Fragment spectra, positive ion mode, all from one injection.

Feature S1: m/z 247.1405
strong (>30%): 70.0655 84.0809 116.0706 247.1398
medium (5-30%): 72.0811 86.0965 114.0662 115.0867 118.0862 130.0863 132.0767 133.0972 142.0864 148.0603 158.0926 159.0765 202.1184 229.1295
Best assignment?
Likely formula C9H18N4O4 ([M+H]+, ion C9H19N4O4+). Class: Carboxylic acids and derivatives. (p = 0.86). RT 17 s.
Annotated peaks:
70.0655 = C4H8N+ loss of C5H11N3O4
72.0811 = C4H10N+ loss of C5H9N3O4
84.0809 = C5H10N+ loss of C4H9N3O4
86.0965 = C5H12N+ loss of C4H7N3O4
114.0662 = C4H8N3O+ loss of C5H11NO3
115.0867 = C5H11N2O+ loss of C4H8N2O3
116.0706 = C5H10NO2+ loss of C4H9N3O2
118.0862 = C5H12NO2+ loss of C4H7N3O2
130.0863 = C6H12NO2+ loss of C3H7N3O2
132.0767 = C4H10N3O2+ loss of C5H9NO2
133.0972 = C5H13N2O2+ loss of C4H6N2O2
142.0864 = C7H12NO2+ loss of C2H7N3O2
148.0603 = C5H10NO4+ loss of C4H9N3
158.0926 = C6H12N3O2+ loss of C3H7NO2
159.0765 = C6H11N2O3+ loss of C3H8N2O
202.1184 = C8H16N3O3+ loss of CH3NO
229.1295 = C9H17N4O3+ loss of H2O
247.1398 = C9H19N4O4+ (precursor)
Chance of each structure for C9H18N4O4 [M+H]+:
0.30 N-omega-carboxyethyl-arginine, CC(NC(N)=NCCCC(N)C(=O)O)C(=O)O
0.05 CC(O)C(=O)NC(=N)NCCCC(N)C(=O)O (in silico)
0.65 something else

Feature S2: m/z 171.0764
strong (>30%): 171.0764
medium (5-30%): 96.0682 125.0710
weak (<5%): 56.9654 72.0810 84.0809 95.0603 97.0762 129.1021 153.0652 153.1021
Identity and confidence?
[M+H]+ of C7H10N2O3; best candidate, uncertain: 1-methyl-5-imidazolelactic acid, Cn1cncc1CC(O)C(=O)O. Class: Azoles. (p = 0.55). RT 18 s.
Annotated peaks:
72.0810 = C4H10N+ loss of C3HNO3
95.0603 = C5H7N2+ loss of C2H4O3
97.0762 = C5H9N2+ loss of C2H2O3
125.0710 = C6H9N2O+ loss of CH2O2
171.0764 = C7H11N2O3+ (precursor)
Chance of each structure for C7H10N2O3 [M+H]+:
0.55 1-methyl-5-imidazolelactic acid, Cn1cncc1CC(O)C(=O)O
0.07 2-hydroxy-3-(1-methylimidazol-4-yl)propanoic acid, Cn1cnc(CC(O)C(=O)O)c1
0.38 something else

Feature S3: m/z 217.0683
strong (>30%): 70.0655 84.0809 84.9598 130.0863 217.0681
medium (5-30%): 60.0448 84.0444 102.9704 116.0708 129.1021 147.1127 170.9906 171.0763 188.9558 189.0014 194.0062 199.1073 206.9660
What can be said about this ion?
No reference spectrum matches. No formula scored well. Fragments with one fitting formula: 171.0763 C7H11N2O3+, 84.0444 C4H6NO+, 70.0655 C4H8N+, 60.0448 C2H6NO+. Possible markers: 70.0655 (proline immonium). RT 18 s.

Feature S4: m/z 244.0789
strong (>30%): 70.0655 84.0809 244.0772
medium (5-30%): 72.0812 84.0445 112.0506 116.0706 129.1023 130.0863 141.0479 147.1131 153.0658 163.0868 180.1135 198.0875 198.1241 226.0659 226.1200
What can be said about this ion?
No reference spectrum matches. Candidate ion formulas, none certain: C14H14NOS+, score 0.20. Fragments with one fitting formula: 153.0658 C7H9N2O2+, 130.0863 C6H12NO2+, 116.0706 C5H10NO2+, 112.0506 C4H6N3O+, 84.0809 C5H10N+, 84.0445 C4H6NO+, 72.0812 C4H10N+, 70.0655 C4H8N+. Possible markers: 84.0809 (lysine or pipecolate immonium), 84.0445 (glutamate or glutamine fragment), 70.0655 (proline immonium). RT 20 s.

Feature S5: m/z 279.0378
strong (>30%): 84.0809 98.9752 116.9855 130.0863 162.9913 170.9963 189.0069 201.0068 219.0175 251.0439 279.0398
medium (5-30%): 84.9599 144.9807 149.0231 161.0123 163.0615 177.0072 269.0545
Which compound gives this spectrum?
Probably not a sample metabolite as such: calcium adduct ion, CaC8H15O8+. (p = 0.55). RT 20 s.

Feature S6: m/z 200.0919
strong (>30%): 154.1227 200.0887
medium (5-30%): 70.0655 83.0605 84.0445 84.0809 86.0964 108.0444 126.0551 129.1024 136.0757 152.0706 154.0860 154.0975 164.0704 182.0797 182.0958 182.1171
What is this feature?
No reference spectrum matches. No formula scored well. Precursor loses 2 H2O to 164.0704, CH2O2 to 154.0860, CH2O2 + H2O to 136.0757. Fragments with one fitting formula: 154.0975 C7H12N3O+, 154.0860 C8H12NO2+, 152.0706 C8H10NO2+, 136.0757 C8H10NO+, 126.0551 C6H8NO2+, 108.0444 C6H6NO+, 86.0964 C5H12N+, 84.0809 C5H10N+, 84.0445 C4H6NO+, 83.0605 C4H7N2+, 70.0655 C4H8N+. Possible markers: 136.0757 (tyrosine immonium), 86.0964 (leucine or isoleucine immonium), 84.0809 (lysine or pipecolate immonium). RT 21 s.

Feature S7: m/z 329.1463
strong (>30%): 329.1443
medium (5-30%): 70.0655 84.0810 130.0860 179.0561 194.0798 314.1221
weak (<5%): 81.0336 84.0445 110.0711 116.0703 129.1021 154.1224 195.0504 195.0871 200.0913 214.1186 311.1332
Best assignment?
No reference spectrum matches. No formula scored well. Fragments with one fitting formula: 154.1224 C9H16NO+, 130.0860 C6H12NO2+, 129.1021 C6H13N2O+, 116.0703 C5H10NO2+, 110.0711 C5H8N3+, 84.0810 C5H10N+, 84.0445 C4H6NO+, 81.0336 C5H5O+, 70.0655 C4H8N+. Possible markers: 110.0711 (histidine immonium), 84.0810 (lysine or pipecolate immonium), 84.0445 (glutamate or glutamine fragment). RT 23 s.

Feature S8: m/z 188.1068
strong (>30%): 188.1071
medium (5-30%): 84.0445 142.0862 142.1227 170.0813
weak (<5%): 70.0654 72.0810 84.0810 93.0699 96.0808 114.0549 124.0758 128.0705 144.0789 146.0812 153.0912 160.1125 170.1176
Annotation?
Ion formula probably C12H14NO+. Another ion of the same compound would help confirm this. RT 25 s.

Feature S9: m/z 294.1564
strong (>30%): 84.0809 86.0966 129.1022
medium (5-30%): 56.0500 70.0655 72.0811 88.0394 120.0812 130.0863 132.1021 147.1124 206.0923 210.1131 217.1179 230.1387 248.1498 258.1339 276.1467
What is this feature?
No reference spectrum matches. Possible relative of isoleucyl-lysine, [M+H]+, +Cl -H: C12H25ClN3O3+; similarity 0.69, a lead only. Candidate ion formulas, none certain: C13H20N5O3+, score 0.78. If right, neutral C13H19N5O3, [M+H]+. Under C13H20N5O3+: fragments: 258.1339 C13H16N5O+, 248.1498 C12H18N5O+, 210.1131 C11H16NO3+, 206.0923 C10H12N3O2+, 147.1124 C6H15N2O2+, 132.1021 C6H14NO2+, 130.0863 C6H12NO2+, 129.1022 C6H13N2O+, 120.0812 C8H10N+, 88.0394 C3H6NO2+, 86.0966 C5H12N+, 84.0809 C5H10N+, 72.0811 C4H10N+, 70.0655 C4H8N+, 56.0500 C3H6N+. Precursor loses H2O to 276.1467. RT 26 s.

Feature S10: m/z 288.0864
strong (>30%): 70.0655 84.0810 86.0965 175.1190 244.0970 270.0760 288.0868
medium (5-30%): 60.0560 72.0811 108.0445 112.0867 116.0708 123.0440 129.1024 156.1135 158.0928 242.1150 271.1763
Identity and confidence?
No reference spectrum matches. No formula scored well. Precursor loses H2O to 270.0760, CO2 to 244.0970. Fragments with one fitting formula: 158.0928 C6H12N3O2+, 156.1135 C7H14N3O+, 129.1024 C6H13N2O+, 123.0440 C7H7O2+, 116.0708 C5H10NO2+, 112.0867 C5H10N3+, 108.0445 C6H6NO+, 86.0965 C5H12N+, 84.0810 C5H10N+, 72.0811 C4H10N+, 70.0655 C4H8N+. Possible markers: 86.0965 (leucine or isoleucine immonium), 84.0810 (lysine or pipecolate immonium), 70.0655 (proline immonium). RT 27 s.

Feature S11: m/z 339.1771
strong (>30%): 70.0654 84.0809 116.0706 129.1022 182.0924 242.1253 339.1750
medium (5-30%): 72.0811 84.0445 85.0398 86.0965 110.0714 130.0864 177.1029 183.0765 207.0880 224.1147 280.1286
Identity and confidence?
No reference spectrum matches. Candidate ion formulas, none certain: C14H23N6O4+, score 0.32. Fragments with one fitting formula: 130.0864 C6H12NO2+, 129.1022 C6H13N2O+, 116.0706 C5H10NO2+, 110.0714 C5H8N3+, 86.0965 C5H12N+, 85.0398 C3H5N2O+, 84.0809 C5H10N+, 84.0445 C4H6NO+, 72.0811 C4H10N+, 70.0654 C4H8N+. Possible markers: 86.0965 (leucine or isoleucine immonium), 84.0809 (lysine or pipecolate immonium), 84.0445 (glutamate or glutamine fragment). RT 28 s.

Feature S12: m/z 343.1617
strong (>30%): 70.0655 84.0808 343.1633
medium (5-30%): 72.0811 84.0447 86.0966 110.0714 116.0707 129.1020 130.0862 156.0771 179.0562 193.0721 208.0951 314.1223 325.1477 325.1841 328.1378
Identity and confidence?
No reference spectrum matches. Candidate ion formulas, none certain: C14H23N4O6+, score 0.39. Fragments with one fitting formula: 156.0771 C6H10N3O2+, 130.0862 C6H12NO2+, 129.1020 C6H13N2O+, 116.0707 C5H10NO2+, 110.0714 C5H8N3+, 86.0966 C5H12N+, 84.0808 C5H10N+, 84.0447 C4H6NO+, 72.0811 C4H10N+, 70.0655 C4H8N+. Possible markers: 110.0714 (histidine immonium), 86.0966 (leucine or isoleucine immonium), 84.0808 (lysine or pipecolate immonium). RT 28 s.

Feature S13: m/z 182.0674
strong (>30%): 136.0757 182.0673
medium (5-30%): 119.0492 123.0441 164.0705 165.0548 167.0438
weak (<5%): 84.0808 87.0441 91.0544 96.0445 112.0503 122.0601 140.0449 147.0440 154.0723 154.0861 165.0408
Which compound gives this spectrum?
Likely formula C6H7N5O2 ([M+H]+, ion C6H8N5O2+). RT 30 s.

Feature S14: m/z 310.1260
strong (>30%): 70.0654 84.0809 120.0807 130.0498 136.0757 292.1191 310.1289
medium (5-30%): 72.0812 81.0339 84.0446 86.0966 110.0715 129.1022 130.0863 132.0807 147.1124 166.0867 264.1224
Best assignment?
Ion formula probably C15H20NO6+. (p = 0.78). RT 31 s.
Annotated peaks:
70.0654 = C4H8N+
72.0812 = C4H10N+
81.0339 = C5H5O+
84.0446 = C4H6NO+
84.0809 = C5H10N+
86.0966 = C5H12N+
120.0807 = C8H10N+ loss of C7H10O6
130.0498 = C5H8NO3+ loss of C10H12O3
130.0863 = C6H12NO2+ loss of C9H8O4
132.0807 = C9H10N+ loss of C6H10O6
136.0757 = C8H10NO+ loss of C7H10O5
166.0867 = C9H12NO2+ loss of C6H8O4
264.1224 = C14H18NO4+ loss of CH2O2
310.1289 = C15H20NO6+ (precursor)

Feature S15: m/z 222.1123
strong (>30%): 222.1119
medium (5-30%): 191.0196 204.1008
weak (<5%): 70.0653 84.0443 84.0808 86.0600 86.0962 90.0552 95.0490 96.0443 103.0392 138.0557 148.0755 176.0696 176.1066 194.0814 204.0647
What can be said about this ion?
The ion is C12H16NO3+. (p = 0.97). RT 33 s.
Annotated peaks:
70.0653 = C4H8N+ loss of C8H8O3
84.0443 = C4H6NO+ loss of C8H10O2
84.0808 = C5H10N+ loss of C7H6O3
86.0600 = C4H8NO+ loss of C8H8O2
86.0962 = C5H12N+ loss of C7H4O3
90.0552 = C3H8NO2+ loss of C9H8O
95.0490 = C6H7O+ loss of C6H9NO2
96.0443 = C5H6NO+ loss of C7H10O2
103.0392 = C4H7O3+ loss of C8H9N
138.0557 = C7H8NO2+ loss of C5H8O
148.0755 = C9H10NO+ loss of C3H6O2
176.0696 = C10H10NO2+ loss of C2H6O
176.1066 = C11H14NO+ loss of CH2O2
194.0814 = C10H12NO3+ loss of C2H4
222.1119 = C12H16NO3+ (precursor)

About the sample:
Sample origin: Homo sapiens
Mass spectrometer: Q Exactive
Run details: clinical group: rheumatoid arthritis; treatment: Rox diet; material: feces; time: day 0 of diet
Dataset: Pilot Data - Human Rheumatoid arthritis
Keywords: blood serum, blood plasma, fecal, human, metabolomics
